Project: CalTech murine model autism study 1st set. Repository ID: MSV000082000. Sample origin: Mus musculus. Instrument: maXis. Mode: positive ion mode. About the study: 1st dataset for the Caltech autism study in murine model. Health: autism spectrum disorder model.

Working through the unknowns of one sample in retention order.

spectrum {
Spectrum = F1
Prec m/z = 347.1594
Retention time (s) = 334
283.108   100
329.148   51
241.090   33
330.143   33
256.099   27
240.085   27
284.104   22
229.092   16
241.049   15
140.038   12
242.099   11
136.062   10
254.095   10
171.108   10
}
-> Ion formula probably C18H23N2O5+.

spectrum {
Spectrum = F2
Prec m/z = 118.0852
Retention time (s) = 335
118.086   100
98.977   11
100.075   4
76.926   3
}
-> Ion formula probably C5H12NO2+.

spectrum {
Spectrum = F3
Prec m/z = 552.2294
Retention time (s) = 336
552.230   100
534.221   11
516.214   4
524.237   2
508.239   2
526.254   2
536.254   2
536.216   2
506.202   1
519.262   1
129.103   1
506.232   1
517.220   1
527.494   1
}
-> Mass differences fit CO2 to 508.239. Candidate ion formulas, none certain: C25H40NNaO9P+ (56% of fragment height). The first would be C25H40NO9P as [M+Na]+. If C25H40NNaO9P+: main product ions: 534.221 C25H38NNaO8P+, 524.237 C24H40NNaO8P+, 508.239 C24H40NNaO7P+. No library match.

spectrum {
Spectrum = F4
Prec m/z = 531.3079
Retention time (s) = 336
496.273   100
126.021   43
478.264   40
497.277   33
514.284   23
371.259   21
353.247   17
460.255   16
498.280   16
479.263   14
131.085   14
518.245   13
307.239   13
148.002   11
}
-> Ion formula probably C26H47N2O7S+. Class: Steroids and steroid derivatives. (p = 0.77).
Chance of each structure for C26H43NO7S [M+NH4]+: 7-oxo-taurodeoxycholate, CC(CCC(=O)NCCS(=O)(=O)O)C1CCC2C3C(=O)CC4CC(O)CCC4(C)C3CC(O)C12C 0.32 | something else 0.68
Peak assignments: 496.273 = C26H42NO6S+ (H2O + NH3 lost) | 460.255 = C22H40N2O6S+• | 371.259 = C21H39O3S+ | 131.085 = C10H11+ | 126.021 = C2H8NO3S+

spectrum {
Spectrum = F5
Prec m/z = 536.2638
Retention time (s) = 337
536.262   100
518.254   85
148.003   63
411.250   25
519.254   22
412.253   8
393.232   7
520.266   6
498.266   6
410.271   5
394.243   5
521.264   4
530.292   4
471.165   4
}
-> [M+Na]+ of C26H43NO7S; a weak lead is CC(CCC(=O)NCCS(=O)(=O)O)C1CCC2C3C(O)CC4CC(O)CCC4(C)C3CC(=O)C12C or something close to it. Class: Steroids and steroid derivatives. (p = 0.60).
Peak assignments: 536.262 = C26H43NNaO7S+ (precursor) | 518.254 = C26H41NNaO6S+ (H2O lost) | 410.271 = C23H40NO3S+

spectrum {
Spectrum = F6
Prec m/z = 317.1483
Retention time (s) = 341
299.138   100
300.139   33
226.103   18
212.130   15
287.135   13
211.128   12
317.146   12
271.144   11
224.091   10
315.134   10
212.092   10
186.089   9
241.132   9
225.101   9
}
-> C17H21N2O4+; most likely C17H20N2O4 as [M+H]+. No structure assigned. (p = 0.80).
Peak assignments: 317.146 = C17H21N2O4+ (precursor) | 299.138 = C17H19N2O3+ (H2O lost) | 271.144 = C16H19N2O2+ (CH2O2 lost) | 241.132 = C15H17N2O+ (C2H4O3 lost) | 225.101 = C14H13N2O+ (C3H8O3 lost) | 224.091 = C11H14NO4+ (C6H7N lost) | 212.130 = C14H16N2+•

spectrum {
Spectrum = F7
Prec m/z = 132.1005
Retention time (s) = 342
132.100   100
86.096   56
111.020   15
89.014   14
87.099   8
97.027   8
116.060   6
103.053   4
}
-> C6H14NO2+; most likely C6H13NO2 as [M+H]+. No structure assigned. This scan alone may not settle the call. (p = 0.74).
Chance of each structure for C6H13NO2 [M+H]+: Leucine, CC(C)CC(N)C(=O)O 0.46 | Isoleucine, CCC(C)C(N)C(=O)O 0.04 | something else 0.50
Peak assignments: 132.100 = C6H14NO2+ (precursor) | 86.096 = C5H12N+ (CH2O2 lost)

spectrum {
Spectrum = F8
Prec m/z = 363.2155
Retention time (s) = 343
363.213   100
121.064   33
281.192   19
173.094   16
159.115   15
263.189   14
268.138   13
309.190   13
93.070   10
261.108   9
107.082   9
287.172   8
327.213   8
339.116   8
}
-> C21H31O5+; most likely C21H30O5 as [M+H]+. No structure assigned.

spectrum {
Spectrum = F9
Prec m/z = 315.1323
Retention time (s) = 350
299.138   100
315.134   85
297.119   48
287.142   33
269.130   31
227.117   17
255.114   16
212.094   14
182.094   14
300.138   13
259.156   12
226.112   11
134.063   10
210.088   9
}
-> C17H19N2O4+; most likely C17H18N2O4 as [M+H]+. No structure assigned.

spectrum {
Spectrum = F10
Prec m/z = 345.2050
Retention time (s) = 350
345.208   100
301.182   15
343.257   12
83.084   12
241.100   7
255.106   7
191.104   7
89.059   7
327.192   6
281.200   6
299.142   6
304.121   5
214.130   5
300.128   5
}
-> Mass differences fit H2O to 327.192. Small ions: 89.059 C4H9O2+, 83.084 C6H11+. No formula scored well. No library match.

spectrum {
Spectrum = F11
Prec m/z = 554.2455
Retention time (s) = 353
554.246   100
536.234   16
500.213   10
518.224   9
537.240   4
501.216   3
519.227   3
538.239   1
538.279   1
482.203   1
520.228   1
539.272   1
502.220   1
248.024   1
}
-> Mass differences fit H2O to 536.234, 2 H2O to 518.224, 3 H2O to 500.213. Candidate ion formulas, none certain: C27H37N3NaO8+ (80% of fragment height); C30H34F2N3O5+ (84% of fragment height); C28H45BrNO5+ (80% of fragment height). The first would be C27H37N3O8 as [M+Na]+. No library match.

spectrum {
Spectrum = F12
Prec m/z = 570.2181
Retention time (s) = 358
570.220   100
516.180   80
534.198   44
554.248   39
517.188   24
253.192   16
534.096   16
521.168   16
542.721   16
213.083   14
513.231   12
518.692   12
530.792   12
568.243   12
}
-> No formula scored well. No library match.

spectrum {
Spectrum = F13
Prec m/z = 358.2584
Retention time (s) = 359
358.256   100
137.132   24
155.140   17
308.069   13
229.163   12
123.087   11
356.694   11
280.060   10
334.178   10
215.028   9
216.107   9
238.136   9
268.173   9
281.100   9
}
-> Ion formula probably C19H36NO5+. This scan alone may not settle the call.

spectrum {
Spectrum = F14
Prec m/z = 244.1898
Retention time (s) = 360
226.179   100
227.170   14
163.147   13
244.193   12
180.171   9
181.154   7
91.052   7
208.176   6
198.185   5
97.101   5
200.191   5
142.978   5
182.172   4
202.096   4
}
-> C13H26NO3+; most likely C13H25NO3 as [M+H]+. No structure assigned. This scan alone may not settle the call. (p = 0.74).
Peak assignments: 226.179 = C13H24NO2+ (H2O lost) | 198.185 = C12H24NO+ (CH2O2 lost) | 163.147 = C12H19+ (CH7NO3 lost) | 97.101 = C7H13+

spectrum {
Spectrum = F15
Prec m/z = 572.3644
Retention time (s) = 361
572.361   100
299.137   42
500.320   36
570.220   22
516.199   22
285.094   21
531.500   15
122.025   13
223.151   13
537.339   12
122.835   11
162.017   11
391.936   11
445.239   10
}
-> No formula scored well. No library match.
